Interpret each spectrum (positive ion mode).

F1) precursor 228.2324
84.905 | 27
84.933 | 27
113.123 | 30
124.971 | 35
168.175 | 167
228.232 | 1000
Ion formula probably C14H30NO+. tR 17.2 min. Energy setting: 21.
Assigned peaks: 168.175: C11H22N+ loss of C3H8O; 228.232: C14H30NO+ precursor

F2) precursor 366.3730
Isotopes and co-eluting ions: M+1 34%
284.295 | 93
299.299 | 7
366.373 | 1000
Ion formula C24H48NO+; adduct and structure open. A better scan would help confirm this. tR 17.3 min. Energy setting: 21.
Assigned peaks: 284.295: C18H38NO+ loss of C6H10; 366.373: C24H48NO+ precursor

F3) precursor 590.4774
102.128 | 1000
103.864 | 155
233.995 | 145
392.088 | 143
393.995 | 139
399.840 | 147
Tentative formulas, best first: C36H64NO5+, score 0.11. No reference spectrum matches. The spectrum may be mixed. tR 17.3 min. Energy setting: 21.

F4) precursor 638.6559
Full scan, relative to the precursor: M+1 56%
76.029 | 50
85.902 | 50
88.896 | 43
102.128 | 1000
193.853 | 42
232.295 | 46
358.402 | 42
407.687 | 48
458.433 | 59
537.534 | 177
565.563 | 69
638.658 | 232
Tentative formulas, best first: C40H84N3O2+, score 0.12. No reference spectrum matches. tR 17.3 min. Energy setting: 21.

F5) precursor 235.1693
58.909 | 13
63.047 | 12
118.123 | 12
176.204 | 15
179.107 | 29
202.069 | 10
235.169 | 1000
Ion formula probably C15H23O2+. tR 17.6 min. Energy setting: 21.

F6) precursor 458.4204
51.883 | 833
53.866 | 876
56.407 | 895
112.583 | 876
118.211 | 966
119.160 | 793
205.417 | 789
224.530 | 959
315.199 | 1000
Ion formula probably C27H56NO4+. A better scan would help confirm this. Some main peaks are unassigned, so the spectrum may be mixed. tR 17.5 min. Energy setting: 21.

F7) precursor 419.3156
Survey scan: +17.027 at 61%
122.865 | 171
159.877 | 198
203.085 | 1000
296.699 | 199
Ion formula probably C26H43O4+. tR 17.3 min. Energy setting: 21.

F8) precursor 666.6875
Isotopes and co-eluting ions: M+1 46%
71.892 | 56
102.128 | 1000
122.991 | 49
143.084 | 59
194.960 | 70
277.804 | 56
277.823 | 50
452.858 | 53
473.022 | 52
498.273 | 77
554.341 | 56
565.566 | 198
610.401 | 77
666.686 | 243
Tentative formulas, best first: C42H88N3O2+, score 0.12. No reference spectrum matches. tR 17.3 min. Energy setting: 21.

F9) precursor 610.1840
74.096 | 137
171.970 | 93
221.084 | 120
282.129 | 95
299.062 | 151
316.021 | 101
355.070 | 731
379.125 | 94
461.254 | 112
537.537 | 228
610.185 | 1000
Likely siloxane background ion. A better scan would help confirm this. tR 17.4 min. Energy setting: 21.

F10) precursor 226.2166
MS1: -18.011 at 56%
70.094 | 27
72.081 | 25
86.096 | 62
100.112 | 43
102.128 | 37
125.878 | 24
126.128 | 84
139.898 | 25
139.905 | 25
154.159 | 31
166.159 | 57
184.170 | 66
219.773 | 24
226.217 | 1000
Ion formula probably C14H28NO+. tR 17.6 min. Energy setting: 21.
Assigned peaks: 72.081: C4H10N+; 86.096: C5H12N+; 100.112: C6H14N+; 102.128: C6H16N+; 126.128: C8H16N+; 154.159: C10H20N+ loss of C4H8O; 166.159: C11H20N+ loss of C3H8O; 184.170: C11H22NO+ loss of C3H6; 226.217: C14H28NO+ precursor

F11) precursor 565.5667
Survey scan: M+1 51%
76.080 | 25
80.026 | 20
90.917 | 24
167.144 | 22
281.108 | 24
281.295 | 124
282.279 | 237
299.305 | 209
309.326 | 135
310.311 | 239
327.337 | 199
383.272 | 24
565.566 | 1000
Likely N-[2-(hexadecanoylamino)ethyl]octadecanamide, CCCCCCCCCCCCCCCCCC(=O)NCCNC(=O)CCCCCCCCCCCCCCC or a close isomer (C36H72N2O2, [M+H]+). tR 17.6 min. Energy setting: 21.
Assigned peaks: 281.295: C18H37N2+; 282.279: C18H36NO+; 299.305: C18H39N2O+; 309.326: C20H41N2+; 310.311: C20H40NO+; 327.337: C20H43N2O+; 565.566: C36H73N2O2+ precursor
Possible structures for C36H72N2O2 [M+H]+ (probability): N-[2-(hexadecanoylamino)ethyl]octadecanamide, CCCCCCCCCCCCCCCCCC(=O)NCCNC(=O)CCCCCCCCCCCCCCC, p=0.72; none of these, p=0.28

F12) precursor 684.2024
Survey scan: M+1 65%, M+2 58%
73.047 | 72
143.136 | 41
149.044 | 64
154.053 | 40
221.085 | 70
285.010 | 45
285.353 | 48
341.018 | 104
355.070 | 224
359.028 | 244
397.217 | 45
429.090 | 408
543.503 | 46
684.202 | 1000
Likely siloxane background ion. tR 17.4 min. Energy setting: 21.

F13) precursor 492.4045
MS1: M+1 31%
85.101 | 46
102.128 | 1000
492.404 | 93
Ion formula probably C30H54NO4+. A better scan would help confirm this. tR 17.6 min. Energy setting: 21.
Assigned peaks: 85.101: C6H13+; 492.404: C30H54NO4+ precursor

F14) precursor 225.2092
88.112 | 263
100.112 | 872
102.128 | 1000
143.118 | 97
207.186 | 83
Formula: undetermined. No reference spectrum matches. The spectrum may be mixed. tR 17.6 min. Energy setting: 21.

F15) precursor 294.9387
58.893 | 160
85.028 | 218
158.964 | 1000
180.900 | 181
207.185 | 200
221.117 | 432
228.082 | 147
Reads as salt cluster ion (C4O4F6Na3+). tR 17.2 min. Energy setting: 21.

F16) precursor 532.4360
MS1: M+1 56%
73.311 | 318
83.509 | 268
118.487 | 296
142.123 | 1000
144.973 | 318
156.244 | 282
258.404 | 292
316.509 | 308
Ion formula probably C33H58NO4+. A better scan would help confirm this. Some main peaks are unassigned, so the spectrum may be mixed. tR 17.5 min. Energy setting: 21.

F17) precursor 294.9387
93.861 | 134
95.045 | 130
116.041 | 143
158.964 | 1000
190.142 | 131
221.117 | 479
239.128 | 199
Reads as salt cluster ion (C4O4F6Na3+). A better scan would help confirm this. tR 17.6 min. Energy setting: 21.

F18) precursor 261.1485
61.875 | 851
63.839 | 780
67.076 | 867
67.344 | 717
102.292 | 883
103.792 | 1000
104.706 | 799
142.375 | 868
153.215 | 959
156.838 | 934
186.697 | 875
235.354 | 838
Ion formula probably C16H21O3+. A better scan would help confirm this. Some main peaks are unassigned, so the spectrum may be mixed. tR 17.5 min. Energy setting: 21.

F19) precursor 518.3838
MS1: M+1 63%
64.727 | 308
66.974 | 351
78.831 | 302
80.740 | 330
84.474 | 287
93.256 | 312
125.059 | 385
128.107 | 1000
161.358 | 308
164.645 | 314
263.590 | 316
Ion formula probably C31H52NO5+. Some main peaks are unassigned, so the spectrum may be mixed. tR 17.4 min. Energy setting: 21.

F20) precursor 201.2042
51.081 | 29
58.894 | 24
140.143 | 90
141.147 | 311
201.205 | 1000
Ion formula C12H26NO+; adduct and structure open. What was isolated is the M+1 isotope of that ion. tR 17.3 min. Energy setting: 21.

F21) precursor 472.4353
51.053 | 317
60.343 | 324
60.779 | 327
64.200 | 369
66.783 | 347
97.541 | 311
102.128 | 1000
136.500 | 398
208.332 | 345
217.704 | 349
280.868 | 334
Ion formula probably C28H58NO4+. A better scan would help confirm this. Some main peaks are unassigned, so the spectrum may be mixed. tR 17.3 min. Energy setting: 21.

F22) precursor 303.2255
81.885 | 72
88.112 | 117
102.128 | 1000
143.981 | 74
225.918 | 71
Formula: undetermined. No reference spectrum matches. tR 17.5 min. Energy setting: 21.

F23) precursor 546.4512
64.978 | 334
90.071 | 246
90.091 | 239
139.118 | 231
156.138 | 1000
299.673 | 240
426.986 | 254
Formula: undetermined. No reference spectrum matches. The spectrum may be mixed. tR 17.3 min. Energy setting: 21.

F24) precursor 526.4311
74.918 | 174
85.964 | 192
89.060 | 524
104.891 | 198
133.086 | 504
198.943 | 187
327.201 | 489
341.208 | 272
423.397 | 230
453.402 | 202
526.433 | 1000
C27H60NO8+; most likely C27H56O8 as [M+NH4]+. No structure assigned. A better scan would help confirm this. tR 17.5 min. Energy setting: 21.
Assigned peaks: 327.201: C14H31O8+; 526.433: C27H60NO8+ precursor
Possible structures for C27H56O8 [M+NH4]+ (probability): CCCCCCCCCCCC(C)OCCOCCOCCOCCOCCOCCOCCO (in silico), p=0.06; CCCCCCCCCCCCCOCCOCCOCCOCCOCCOCCOCCO, p=0.05; none of these, p=0.89

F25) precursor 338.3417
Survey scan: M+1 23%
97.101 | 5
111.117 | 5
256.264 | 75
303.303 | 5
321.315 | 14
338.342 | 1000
C22H44NO+; most likely C22H43NO as [M+H]+. No structure assigned. tR 17.4 min. Energy setting: 21.
Assigned peaks: 97.101: C7H13+; 111.117: C8H15+; 256.264: C16H34NO+ loss of C6H10; 321.315: C22H41O+ loss of NH3; 338.342: C22H44NO+ precursor

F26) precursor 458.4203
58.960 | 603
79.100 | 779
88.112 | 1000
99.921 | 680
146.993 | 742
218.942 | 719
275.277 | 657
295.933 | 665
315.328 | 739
Ion formula probably C27H56NO4+. Some main peaks are unassigned, so the spectrum may be mixed. tR 17.3 min. Energy setting: 21.

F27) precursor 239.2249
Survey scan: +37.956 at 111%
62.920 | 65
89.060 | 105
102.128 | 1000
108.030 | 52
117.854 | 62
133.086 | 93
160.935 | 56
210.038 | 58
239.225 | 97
Formula: undetermined. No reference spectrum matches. tR 17.2 min. Energy setting: 21.

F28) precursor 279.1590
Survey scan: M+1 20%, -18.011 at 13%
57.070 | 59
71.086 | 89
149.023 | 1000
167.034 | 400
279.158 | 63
Tentatively MEHP, CCCCC(CC)COC(=O)c1ccccc1C(=O)O (C16H22O4, [M+H]+). Likely class: Benzene and substituted derivatives. tR 17.5 min. Energy setting: 21.
Assigned peaks: 57.070: C4H9+; 71.086: C5H11+; 149.023: C8H5O3+; 167.034: C8H7O4+; 279.158: C16H23O4+ precursor
Possible structures for C16H22O4 [M+H]+ (probability): MEHP, CCCCC(CC)COC(=O)c1ccccc1C(=O)O, p=0.67; Octyl hydrogen phthalate, CCCCCCCCOC(=O)c1ccccc1C(=O)O, p=0.04; none of these, p=0.29

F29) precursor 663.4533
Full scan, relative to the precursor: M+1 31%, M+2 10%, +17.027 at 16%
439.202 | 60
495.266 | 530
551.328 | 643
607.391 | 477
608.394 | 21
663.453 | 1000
Likely Tris(2,4-di-tert-butylphenyl)phosphate, CC(C)(C)c1ccc(OP(=O)(Oc2ccc(C(C)(C)C)cc2C(C)(C)C)Oc2ccc(C(C)(C)C)cc2C(C)(C)C)c(C(C)(C)C)c1 or a close isomer (C42H63O4P, [M+H]+). tR 17.5 min. Energy setting: 21.
Assigned peaks: 439.202: C26H32O4P+; 495.266: C30H40O4P+; 551.328: C34H48O4P+; 607.391: C38H56O4P+ loss of C4H8; 663.453: C42H64O4P+ precursor
Possible structures for C42H63O4P [M+H]+ (probability): Tris(2,4-di-tert-butylphenyl)phosphate, CC(C)(C)c1ccc(OP(=O)(Oc2ccc(C(C)(C)C)cc2C(C)(C)C)Oc2ccc(C(C)(C)C)cc2C(C)(C)C)c(C(C)(C)C)c1, p=0.40; tris(3,5-ditert-butylphenyl) phosphate, CC(C)(C)c1cc(OP(=O)(Oc2cc(C(C)(C)C)cc(C(C)(C)C)c2)Oc2cc(C(C)(C)C)cc(C(C)(C)C)c2)cc(C(C)(C)C)c1, p=0.04; none of these, p=0.56

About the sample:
Organism or sample type: Homo sapiens; human cytomegalovirus
Instrument: Thermo Orbitrap Exploris 240
Study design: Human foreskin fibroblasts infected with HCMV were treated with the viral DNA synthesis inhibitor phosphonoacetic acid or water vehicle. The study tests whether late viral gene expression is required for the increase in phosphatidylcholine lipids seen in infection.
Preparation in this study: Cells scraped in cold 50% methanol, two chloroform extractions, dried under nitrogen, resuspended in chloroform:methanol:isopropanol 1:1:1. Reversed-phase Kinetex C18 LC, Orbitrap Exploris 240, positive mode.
Time: 72 hours post infection
Strain: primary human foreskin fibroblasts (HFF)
Treatment: HCMV infection with vehicle (water)
Material: cultured primary fibroblast cells
Method: positive mode, reversed phase C18
Study: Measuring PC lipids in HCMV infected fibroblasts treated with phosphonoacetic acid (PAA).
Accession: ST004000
